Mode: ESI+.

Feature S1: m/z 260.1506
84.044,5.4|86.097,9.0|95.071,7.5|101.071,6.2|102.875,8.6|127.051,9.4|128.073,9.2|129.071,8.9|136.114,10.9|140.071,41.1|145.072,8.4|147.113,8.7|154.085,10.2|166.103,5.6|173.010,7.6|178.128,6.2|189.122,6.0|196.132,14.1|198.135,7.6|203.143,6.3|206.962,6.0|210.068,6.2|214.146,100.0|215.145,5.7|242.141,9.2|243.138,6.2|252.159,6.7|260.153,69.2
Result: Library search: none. Formula: undetermined. Neutral losses: CH2O2 to 214.146. Small ions: 140.071 C7H10NO2+, 101.071 C4H9N2O+, 86.097 C5H12N+, 84.044 C4H6NO+. RT 0.5 min.

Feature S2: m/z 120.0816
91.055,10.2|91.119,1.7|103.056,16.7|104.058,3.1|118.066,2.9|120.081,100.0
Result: Best ion formula, uncertain: C8H10N+. May be an in-source fragment. RT 0.5 min.

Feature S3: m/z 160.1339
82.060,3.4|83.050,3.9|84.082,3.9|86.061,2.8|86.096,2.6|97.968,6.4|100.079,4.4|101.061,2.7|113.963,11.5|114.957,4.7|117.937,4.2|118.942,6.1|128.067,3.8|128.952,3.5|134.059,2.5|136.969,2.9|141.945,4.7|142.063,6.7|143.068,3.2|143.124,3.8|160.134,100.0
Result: Best ion formula, uncertain: C8H18NO2+. This scan alone may not settle the call. RT 0.6 min.

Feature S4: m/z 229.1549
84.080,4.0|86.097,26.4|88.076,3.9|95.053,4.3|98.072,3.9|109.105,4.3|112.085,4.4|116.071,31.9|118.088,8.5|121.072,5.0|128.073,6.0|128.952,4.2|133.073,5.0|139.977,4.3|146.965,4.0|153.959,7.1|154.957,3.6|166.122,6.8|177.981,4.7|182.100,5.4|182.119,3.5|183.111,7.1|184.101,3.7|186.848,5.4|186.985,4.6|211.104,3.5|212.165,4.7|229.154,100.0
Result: Best ion formula, uncertain: C11H21N2O3+. This scan alone may not settle the call. RT 0.6 min.

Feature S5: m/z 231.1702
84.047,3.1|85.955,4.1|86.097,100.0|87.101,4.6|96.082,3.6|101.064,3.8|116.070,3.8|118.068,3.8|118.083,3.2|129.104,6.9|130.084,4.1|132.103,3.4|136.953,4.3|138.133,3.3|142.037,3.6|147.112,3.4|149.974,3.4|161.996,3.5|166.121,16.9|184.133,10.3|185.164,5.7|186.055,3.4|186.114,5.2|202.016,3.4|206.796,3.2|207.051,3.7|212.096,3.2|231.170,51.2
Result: Likely formula C11H22N2O3 ([M+H]+, ion C11H23N2O3+). Estimated probability 0.83. RT 0.7 min.
Assigned peaks: m/z 86.097 C5H12N+ | m/z 184.133 C10H18NO2+ (CH5NO lost) | m/z 185.164 C10H21N2O+ (CH2O2 lost) | m/z 186.114 C9H16NO3+ (C2H7N lost) | m/z 231.170 C11H23N2O3+ precursor

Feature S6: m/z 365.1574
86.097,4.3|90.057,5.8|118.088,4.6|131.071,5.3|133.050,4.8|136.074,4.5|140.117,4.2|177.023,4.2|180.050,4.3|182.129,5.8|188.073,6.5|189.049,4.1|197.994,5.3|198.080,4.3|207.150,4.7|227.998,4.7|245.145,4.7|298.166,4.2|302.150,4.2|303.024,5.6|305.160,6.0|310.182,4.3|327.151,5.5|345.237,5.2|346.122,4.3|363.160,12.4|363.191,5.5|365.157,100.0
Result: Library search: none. Formula: undetermined. Small ions: 86.097 C5H12N+. RT 0.8 min.

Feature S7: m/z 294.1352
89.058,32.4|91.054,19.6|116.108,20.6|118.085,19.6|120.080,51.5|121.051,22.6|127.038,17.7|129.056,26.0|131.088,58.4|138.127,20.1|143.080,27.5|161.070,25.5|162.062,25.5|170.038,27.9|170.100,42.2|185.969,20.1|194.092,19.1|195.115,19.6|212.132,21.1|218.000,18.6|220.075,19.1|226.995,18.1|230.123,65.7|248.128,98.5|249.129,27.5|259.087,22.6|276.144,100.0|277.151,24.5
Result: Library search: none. Formula: undetermined. Small ions: 118.085 C5H12NO2+, 116.108 C6H14NO+, 91.054 C7H7+. RT 0.9 min.

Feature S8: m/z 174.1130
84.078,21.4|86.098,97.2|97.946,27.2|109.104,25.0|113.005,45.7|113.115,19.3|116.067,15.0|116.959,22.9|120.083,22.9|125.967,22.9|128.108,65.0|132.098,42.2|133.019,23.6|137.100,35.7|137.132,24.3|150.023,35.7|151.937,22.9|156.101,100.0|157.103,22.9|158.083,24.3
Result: Likely formula C8H15NO3 ([M+H]+, ion C8H16NO3+). RT 1.4 min.

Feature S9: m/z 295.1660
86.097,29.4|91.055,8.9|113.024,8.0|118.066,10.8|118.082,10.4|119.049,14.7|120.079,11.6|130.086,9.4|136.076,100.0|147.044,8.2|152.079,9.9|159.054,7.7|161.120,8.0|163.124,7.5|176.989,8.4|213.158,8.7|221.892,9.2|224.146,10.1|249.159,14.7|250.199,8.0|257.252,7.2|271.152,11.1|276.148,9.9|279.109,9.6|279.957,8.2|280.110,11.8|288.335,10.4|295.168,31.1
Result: [M+H]+ of C15H22N2O4; a weak lead is H-Tyr-Ile-OH, CCC(C)C(NC(=O)C(N)Cc1ccc(O)cc1)C(=O)O or something close to it. Estimated probability 0.58. RT 1.4 min.
Assigned peaks: m/z 86.097 C5H12N+ | m/z 91.055 C7H7+ | m/z 113.024 C5H5O3+ | m/z 119.049 C8H7O+ | m/z 130.086 C6H12NO2+ | m/z 136.076 C8H10NO+ | m/z 147.044 C9H7O2+ | m/z 163.124 C10H15N2+ | m/z 249.159 C14H21N2O2+ (CH2O2 lost) | m/z 295.168 C15H23N2O4+ precursor

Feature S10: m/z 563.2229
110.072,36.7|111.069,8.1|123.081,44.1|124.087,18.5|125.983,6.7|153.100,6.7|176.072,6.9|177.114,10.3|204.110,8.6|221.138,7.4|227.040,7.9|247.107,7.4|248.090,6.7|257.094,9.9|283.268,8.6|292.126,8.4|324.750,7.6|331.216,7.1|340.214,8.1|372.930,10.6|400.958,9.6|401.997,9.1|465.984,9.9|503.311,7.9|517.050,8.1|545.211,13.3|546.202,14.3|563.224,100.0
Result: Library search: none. Formula: undetermined. Neutral losses: H2O to 545.211. Small ions: 123.081 C8H11O+. RT 1.5 min.

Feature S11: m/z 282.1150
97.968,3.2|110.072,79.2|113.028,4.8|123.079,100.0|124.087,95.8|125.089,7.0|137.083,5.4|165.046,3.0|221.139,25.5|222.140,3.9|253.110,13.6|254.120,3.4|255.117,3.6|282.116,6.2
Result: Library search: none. Formula candidates: C14H20NO3S+ (63% of fragment height). RT 1.7 min.

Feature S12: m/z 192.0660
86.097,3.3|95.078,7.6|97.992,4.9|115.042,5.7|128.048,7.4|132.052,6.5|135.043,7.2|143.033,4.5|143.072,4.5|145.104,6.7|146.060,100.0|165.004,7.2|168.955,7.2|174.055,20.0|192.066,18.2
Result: [M+H]+ of C10H9NO3; best candidate, uncertain: (2-oxo-2,3-dihydro-1H-indol-3-yl)acetic acid, O=C(O)CC1C(O)=Nc2ccccc21. Estimated probability 0.58. RT 1.8 min.
Assigned peaks: m/z 128.048 C9H6N+ (CH2O2 + H2O lost) | m/z 135.043 C8H7O2+ (C2H3NO lost) | m/z 146.060 C9H8NO+ (CH2O2 lost) | m/z 174.055 C10H8NO2+ (H2O lost) | m/z 192.066 C10H10NO3+ precursor
Possible structures for C10H9NO3 [M+H]+ (probability): (2-oxo-2,3-dihydro-1H-indol-3-yl)acetic acid, O=C(O)CC1C(O)=Nc2ccccc21 (0.58) | 4-hydroxy-1,2-dihydroquinoline-2-carboxylic acid, O=C(O)C1C=C(O)c2ccccc2N1 (0.03) | something else (0.39)

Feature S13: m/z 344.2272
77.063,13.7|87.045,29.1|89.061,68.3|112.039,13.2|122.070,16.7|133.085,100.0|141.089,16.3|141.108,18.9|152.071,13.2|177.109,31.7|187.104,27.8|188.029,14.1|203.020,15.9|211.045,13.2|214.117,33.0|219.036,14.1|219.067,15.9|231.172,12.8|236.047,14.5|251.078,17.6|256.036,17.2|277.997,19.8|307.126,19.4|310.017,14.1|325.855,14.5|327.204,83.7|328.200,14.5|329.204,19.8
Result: Likely heptaethylene glycol, OCCOCCOCCOCCOCCOCCOCCO (C14H30O8, [M+NH4]+). Some main peaks are unassigned, so the spectrum may be mixed. RT 1.8 min.

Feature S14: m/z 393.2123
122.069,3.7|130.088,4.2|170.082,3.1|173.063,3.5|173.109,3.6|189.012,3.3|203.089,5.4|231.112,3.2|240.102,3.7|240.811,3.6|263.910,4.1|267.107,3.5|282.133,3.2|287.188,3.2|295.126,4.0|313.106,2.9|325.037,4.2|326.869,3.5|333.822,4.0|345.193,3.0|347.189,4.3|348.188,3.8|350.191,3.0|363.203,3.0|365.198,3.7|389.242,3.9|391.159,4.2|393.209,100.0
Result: Best ion formula, uncertain: C16H34NaO9+. This ion alone may not settle the call. RT 2.1 min.

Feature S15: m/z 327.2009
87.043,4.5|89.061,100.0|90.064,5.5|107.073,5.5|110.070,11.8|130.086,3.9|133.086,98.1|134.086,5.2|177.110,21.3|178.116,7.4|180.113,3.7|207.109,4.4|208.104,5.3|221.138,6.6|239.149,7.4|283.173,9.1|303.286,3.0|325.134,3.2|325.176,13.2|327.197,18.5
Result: [M+H]+ of C14H30O8; best candidate, uncertain: heptaethylene glycol, OCCOCCOCCOCCOCCOCCOCCO. This scan alone may not settle the call. Estimated probability 0.54. RT 2.2 min.
Assigned peaks: m/z 87.043 C4H7O2+ | m/z 89.061 C4H9O2+ | m/z 133.086 C6H13O3+ | m/z 221.138 C10H21O5+ | m/z 239.149 C10H23O6+ (C4H8O2 lost) | m/z 283.173 C12H27O7+ (C2H4O lost)
Possible structures for C14H30O8 [M+H]+ (probability): heptaethylene glycol, OCCOCCOCCOCCOCCOCCOCCO (0.54) | something else (0.46)

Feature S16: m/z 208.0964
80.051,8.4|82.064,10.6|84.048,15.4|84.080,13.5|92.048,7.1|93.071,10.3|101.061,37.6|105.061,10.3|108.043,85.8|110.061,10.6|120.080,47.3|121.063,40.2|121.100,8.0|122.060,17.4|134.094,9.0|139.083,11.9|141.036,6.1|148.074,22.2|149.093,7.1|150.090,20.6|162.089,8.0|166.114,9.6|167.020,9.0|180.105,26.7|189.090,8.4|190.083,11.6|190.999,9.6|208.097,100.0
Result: Likely formula C11H13NO3 ([M+H]+, ion C11H14NO3+). Estimated probability 0.80. RT 2.3 min.
Assigned peaks: m/z 80.051 C5H6N+ | m/z 82.064 C5H8N+ | m/z 84.080 C5H10N+ | m/z 101.061 C5H9O2+ | m/z 108.043 C6H6NO+ | m/z 110.061 C6H8NO+ (C5H6O2 lost) | m/z 120.080 C8H10N+ (C3H4O3 lost) | m/z 121.100 C9H13+ (C2HNO3 lost) | m/z 122.060 C7H8NO+ (C4H6O2 lost) | m/z 150.090 C9H12NO+ (C2H2O2 lost) | m/z 208.097 C11H14NO3+ precursor

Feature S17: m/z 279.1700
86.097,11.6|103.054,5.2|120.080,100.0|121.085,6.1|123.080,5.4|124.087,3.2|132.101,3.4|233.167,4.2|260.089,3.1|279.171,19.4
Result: [M+H]+ of C15H22N2O3; a weak lead is H-Phe-Leu-OH, CC(C)CC(NC(=O)C(N)Cc1ccccc1)C(=O)O or something close to it. Estimated probability 0.52. RT 2.3 min.
Assigned peaks: m/z 86.097 C5H12N+ | m/z 103.054 C8H7+ | m/z 120.080 C8H10N+ | m/z 123.080 C8H11O+ | m/z 279.171 C15H23N2O3+ precursor

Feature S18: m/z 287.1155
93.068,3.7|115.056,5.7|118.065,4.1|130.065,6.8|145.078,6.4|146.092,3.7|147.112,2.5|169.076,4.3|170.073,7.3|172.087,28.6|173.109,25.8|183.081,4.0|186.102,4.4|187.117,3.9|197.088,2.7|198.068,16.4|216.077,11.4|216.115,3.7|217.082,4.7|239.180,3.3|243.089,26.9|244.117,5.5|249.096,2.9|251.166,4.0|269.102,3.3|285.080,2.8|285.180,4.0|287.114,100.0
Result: Likely 10-(2-hydroxyethyl)-7,8-dimethylbenzo[g]pteridine-2,4-dione, Cc1cc2nc3c(=O)[nH]c(=O)nc-3n(CCO)c2cc1C (C14H14N4O3, [M+H]+). RT 2.4 min.

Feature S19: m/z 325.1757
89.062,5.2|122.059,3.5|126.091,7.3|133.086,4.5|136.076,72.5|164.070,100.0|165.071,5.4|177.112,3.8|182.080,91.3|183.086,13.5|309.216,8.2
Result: Best ion formula, uncertain: C16H25N2O5+. This ion alone may not settle the call. Estimated probability 0.68. RT 2.6 min.
Assigned peaks: m/z 126.091 C7H12NO+ | m/z 133.086 C6H13O3+ | m/z 136.076 C8H10NO+ | m/z 164.070 C9H10NO2+ | m/z 182.080 C9H12NO3+

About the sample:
Organism or sample type: Homo sapiens
MS platform: maXis
Method: RP C18 LC-MS/MS positive, maXis qTOF
Material: feces (swab extract)
Extract: 90% ethanol
Study: AMG 500 antibiotics 09222016
